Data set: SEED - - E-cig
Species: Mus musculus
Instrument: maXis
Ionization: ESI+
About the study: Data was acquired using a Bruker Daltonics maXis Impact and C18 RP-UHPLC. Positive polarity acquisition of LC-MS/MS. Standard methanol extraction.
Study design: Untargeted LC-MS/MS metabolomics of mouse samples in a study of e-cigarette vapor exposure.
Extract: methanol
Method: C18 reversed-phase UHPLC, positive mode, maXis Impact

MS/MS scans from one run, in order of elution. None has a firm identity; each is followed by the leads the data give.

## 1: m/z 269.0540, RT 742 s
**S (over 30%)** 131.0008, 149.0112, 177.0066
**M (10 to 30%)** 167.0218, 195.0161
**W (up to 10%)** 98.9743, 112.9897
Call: Likely metal adduct ion. Estimated probability 0.70.

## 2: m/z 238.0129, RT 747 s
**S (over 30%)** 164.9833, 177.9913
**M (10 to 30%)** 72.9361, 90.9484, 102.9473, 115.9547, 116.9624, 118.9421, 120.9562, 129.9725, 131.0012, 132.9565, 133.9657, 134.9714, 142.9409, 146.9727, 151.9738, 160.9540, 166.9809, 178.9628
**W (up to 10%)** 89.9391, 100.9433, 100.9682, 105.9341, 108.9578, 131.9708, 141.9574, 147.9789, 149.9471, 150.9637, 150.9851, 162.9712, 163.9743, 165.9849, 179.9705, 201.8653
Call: Likely inorganic or metal-containing ion. Estimated probability 0.80.

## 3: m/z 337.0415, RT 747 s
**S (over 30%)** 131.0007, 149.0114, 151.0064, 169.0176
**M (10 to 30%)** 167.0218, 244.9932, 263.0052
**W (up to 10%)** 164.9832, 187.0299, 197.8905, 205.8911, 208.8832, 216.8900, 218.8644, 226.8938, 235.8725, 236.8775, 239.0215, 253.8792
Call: Likely metal adduct ion. Estimated probability 0.69.

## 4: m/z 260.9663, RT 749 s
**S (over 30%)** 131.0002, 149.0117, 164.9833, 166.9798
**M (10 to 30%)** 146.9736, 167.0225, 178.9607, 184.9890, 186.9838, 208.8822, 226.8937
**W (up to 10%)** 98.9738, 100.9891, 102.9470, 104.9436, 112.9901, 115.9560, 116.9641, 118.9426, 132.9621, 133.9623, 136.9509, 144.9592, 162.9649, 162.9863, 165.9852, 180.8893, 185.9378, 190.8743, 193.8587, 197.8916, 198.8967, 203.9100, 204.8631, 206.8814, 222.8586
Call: Likely inorganic or metal-containing ion. Estimated probability 0.80.
